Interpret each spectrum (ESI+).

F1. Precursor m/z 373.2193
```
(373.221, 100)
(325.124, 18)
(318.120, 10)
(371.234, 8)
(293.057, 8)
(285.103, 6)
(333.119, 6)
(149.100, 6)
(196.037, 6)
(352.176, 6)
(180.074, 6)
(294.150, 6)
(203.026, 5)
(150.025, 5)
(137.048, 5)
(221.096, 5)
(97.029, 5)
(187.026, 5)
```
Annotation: No formula scored well. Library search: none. Retention 253 s.

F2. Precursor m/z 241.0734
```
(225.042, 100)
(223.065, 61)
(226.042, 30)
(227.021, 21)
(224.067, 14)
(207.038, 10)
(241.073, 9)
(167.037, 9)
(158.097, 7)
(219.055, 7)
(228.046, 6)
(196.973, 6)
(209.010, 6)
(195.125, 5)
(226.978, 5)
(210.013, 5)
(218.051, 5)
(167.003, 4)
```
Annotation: Reads as siloxane background ion. Retention 286 s.

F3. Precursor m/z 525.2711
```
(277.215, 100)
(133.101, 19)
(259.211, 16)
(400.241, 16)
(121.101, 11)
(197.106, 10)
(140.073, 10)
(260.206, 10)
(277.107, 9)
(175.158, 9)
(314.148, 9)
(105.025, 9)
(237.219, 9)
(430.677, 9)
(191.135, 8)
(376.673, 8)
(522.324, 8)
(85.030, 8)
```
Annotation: Fragments with one fitting formula: 133.101 C10H13+, 121.101 C9H13+. No formula scored well. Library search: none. Retention 284 s.

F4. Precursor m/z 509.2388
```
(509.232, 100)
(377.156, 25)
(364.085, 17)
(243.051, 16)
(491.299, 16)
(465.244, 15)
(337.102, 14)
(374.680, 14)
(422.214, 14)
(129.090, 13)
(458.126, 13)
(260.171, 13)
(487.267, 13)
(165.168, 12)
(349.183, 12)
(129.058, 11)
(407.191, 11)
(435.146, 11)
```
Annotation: Precursor loses CO2 to 465.244. No formula scored well. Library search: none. Retention 261 s.

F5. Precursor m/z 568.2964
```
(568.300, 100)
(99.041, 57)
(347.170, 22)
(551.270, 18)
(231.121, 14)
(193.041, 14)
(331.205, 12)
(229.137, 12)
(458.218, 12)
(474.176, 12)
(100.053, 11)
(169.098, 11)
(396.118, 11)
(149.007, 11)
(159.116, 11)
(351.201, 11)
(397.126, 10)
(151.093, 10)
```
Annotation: Precursor loses NH3 to 551.270. Fragments with one fitting formula: 159.116 C12H15+. Formula candidates: C29H43N3NaO7+ (82% of fragment height). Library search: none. Retention 271 s.

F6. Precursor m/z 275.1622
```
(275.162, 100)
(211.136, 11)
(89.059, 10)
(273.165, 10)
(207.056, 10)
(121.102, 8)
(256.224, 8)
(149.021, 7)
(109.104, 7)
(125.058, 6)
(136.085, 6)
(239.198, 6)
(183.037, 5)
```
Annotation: The ion is C15H24NaO3+. This ion alone may not settle the call. Retention 279 s.

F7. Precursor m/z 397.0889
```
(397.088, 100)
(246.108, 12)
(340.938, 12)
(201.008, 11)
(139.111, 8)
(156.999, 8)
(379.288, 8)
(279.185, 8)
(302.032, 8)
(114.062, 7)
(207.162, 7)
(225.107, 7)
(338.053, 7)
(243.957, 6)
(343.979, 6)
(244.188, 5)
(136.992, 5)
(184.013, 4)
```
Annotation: Tentative composition C19H18NaO8+. This ion alone may not settle the call. Retention 264 s.

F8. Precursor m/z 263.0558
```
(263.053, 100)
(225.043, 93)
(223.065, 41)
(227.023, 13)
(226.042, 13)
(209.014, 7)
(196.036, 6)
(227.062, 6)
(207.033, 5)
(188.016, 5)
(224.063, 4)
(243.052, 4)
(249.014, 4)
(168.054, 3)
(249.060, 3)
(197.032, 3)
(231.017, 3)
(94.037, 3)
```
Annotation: Reads as siloxane background ion. Retention 286 s.

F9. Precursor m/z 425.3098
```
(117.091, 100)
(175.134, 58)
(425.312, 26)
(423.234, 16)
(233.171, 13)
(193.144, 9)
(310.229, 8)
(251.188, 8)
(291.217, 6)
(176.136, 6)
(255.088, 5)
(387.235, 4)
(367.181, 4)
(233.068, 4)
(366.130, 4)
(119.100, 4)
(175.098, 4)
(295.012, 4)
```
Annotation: [M+H]+ of C21H44O8, probably PPG (7), CC(O)COC(C)COC(C)COC(C)COC(C)COC(C)COC(C)CO. Class: Organooxygen compounds. Retention 256 s.
Peak assignments: 117.091 C6H13O2+ | 193.144 C9H21O4+ | 291.217 C15H31O5+ | 425.312 precursor
Candidates for C21H44O8 [M+H]+, with the chance of each: 0.83 PPG (7), CC(O)COC(C)COC(C)COC(C)COC(C)COC(C)COC(C)CO | 0.03 CC(O)COCC(C)OCC(C)OCC(C)OCC(C)OCC(C)OCC(C)O | 0.14 something else

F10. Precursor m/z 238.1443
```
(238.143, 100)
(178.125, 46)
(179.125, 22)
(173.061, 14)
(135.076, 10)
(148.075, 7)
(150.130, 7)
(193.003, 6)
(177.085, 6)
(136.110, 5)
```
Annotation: The ion is C13H20NO3+. A better scan would help confirm this. Retention 280 s.

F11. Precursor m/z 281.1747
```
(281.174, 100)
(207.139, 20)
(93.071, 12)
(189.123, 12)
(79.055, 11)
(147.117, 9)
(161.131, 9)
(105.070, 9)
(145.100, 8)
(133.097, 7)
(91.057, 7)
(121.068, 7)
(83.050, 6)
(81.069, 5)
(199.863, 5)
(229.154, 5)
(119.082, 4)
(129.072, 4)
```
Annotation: The ion is C16H25O4+. Retention 266 s.

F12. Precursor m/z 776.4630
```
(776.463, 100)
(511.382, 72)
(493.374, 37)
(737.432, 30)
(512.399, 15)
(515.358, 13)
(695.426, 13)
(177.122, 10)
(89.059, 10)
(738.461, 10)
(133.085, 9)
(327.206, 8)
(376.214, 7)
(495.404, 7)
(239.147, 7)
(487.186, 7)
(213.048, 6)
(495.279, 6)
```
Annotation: Fragments with one fitting formula: 89.059 C4H9O2+. No formula scored well. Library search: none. Retention 287 s.

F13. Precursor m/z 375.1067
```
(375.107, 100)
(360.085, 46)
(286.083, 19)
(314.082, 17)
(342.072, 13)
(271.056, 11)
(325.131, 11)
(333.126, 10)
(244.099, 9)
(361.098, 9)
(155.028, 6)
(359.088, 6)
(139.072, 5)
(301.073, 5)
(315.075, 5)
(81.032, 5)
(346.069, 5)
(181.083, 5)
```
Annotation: The ion is C19H19O8+. A better scan would help confirm this. Retention 265 s.

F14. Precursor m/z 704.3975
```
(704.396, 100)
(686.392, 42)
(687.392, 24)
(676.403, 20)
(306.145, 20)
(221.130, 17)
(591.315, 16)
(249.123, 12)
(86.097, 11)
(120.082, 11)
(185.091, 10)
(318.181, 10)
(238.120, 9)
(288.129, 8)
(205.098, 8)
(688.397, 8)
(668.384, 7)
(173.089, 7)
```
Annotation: Likely formula C34H53N7O9 ([M+H]+, ion C34H54N7O9+). Class: Carboxylic acids and derivatives. Retention 267 s.
Peak assignments: 86.097 C5H12N+ | 120.082 C8H10N+ | 185.091 C8H13N2O3+ | 205.098 C11H13N2O2+ | 249.123 C13H17N2O3+ | 676.403 C33H54N7O8+ (CO lost) | 704.396 precursor

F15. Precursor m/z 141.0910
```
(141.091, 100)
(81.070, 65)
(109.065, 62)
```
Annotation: Likely formula C8H12O2 ([M+H]+, ion C8H13O2+). Retention 273 s.
Peak assignments: 81.070 C6H9+ (C2H4O2 lost) | 109.065 C7H9O+ (CH4O lost) | 141.091 precursor

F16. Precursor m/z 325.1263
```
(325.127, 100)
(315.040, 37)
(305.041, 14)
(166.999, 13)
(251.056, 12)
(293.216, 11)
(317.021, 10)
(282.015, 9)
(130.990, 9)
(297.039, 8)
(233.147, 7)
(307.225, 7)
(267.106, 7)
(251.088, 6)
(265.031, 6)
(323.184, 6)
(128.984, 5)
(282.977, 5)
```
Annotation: The ion is C14H22NaO7+. This ion alone may not settle the call. Retention 288 s.

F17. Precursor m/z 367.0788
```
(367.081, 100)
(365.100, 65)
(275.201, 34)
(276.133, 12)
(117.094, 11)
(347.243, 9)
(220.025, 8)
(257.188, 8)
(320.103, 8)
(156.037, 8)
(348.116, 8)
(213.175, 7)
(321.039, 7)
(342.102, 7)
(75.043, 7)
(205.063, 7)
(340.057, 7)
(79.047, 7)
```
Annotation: Tentative composition C18H16NaO7+. A better scan would help confirm this. Some main peaks are unassigned, so the spectrum may be mixed. Retention 294 s.

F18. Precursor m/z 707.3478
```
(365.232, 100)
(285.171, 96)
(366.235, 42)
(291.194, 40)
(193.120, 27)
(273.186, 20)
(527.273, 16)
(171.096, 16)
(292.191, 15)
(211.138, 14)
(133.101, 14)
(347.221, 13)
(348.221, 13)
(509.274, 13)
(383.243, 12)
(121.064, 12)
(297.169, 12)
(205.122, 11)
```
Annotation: Tentative composition C33H55O16+. Retention 277 s.
Peak assignments: 121.064 C8H9O+ | 133.101 C10H13+ | 193.120 C12H17O2+ | 205.122 C13H17O2+ | 273.186 C18H25O2+ | 285.171 C15H25O5+ | 291.194 C18H27O3+ | 297.169 C16H25O5+ | 347.221 C21H31O4+ | 365.232 C21H33O5+ | 383.243 C21H35O6+ | 509.274 C27H41O9+ | 527.273 C23H43O13+

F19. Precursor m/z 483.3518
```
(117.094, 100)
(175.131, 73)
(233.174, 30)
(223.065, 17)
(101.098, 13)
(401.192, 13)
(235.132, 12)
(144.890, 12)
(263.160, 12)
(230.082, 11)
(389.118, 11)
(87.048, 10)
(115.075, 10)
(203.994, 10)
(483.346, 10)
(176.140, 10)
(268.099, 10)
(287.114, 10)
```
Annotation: The ion is C24H51O9+. Some main peaks are unassigned, so the spectrum may be mixed. Retention 289 s.

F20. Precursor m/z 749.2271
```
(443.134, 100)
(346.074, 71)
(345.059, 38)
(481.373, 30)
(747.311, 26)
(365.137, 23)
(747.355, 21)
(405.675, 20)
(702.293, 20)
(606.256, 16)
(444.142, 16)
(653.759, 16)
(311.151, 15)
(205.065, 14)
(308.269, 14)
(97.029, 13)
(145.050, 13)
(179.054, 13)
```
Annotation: Tentative composition C33H42NaO18+. A better scan would help confirm this. Retention 263 s.
Peak assignments: 97.029 C5H5O2+ | 145.050 C6H9O4+ | 179.054 C6H11O6+ | 205.065 C15H9O+ | 311.151 C16H23O6+

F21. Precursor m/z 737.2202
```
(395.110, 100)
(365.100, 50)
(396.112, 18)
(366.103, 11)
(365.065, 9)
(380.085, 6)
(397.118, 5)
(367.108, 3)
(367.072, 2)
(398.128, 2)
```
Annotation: Tentative composition C32H42NaO18+. A better scan would help confirm this. Retention 294 s.

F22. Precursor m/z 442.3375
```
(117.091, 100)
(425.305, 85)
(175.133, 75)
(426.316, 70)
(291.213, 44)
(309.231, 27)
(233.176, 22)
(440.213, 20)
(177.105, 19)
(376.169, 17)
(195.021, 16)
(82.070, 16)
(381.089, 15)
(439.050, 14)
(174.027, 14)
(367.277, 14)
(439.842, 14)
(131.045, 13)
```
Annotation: Tentative composition C21H48NO8+. Retention 253 s.

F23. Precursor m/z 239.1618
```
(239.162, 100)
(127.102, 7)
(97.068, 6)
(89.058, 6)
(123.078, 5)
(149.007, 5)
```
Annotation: The ion is C12H24NaO3+. This ion alone may not settle the call. Retention 259 s.

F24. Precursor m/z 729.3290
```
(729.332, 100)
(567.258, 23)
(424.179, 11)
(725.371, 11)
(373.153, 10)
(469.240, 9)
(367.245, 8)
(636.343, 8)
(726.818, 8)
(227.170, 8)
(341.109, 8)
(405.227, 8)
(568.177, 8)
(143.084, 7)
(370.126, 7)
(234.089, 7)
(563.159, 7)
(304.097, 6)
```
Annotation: Tentative composition C33H54NaO16+. This ion alone may not settle the call. Retention 278 s.
Peak assignments: 341.109 C12H21O11+ | 729.332 precursor

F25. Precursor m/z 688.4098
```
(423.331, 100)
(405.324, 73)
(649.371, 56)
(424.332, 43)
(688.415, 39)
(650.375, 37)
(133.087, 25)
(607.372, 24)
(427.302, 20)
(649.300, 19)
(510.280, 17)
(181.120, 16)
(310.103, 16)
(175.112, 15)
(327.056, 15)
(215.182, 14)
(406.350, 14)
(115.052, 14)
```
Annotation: No formula scored well. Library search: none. Retention 280 s.

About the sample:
Sample origin: Citrus sinensis
Instrument: maXis 4G
Material: leaf
Extract: ethanol (100%)
Study: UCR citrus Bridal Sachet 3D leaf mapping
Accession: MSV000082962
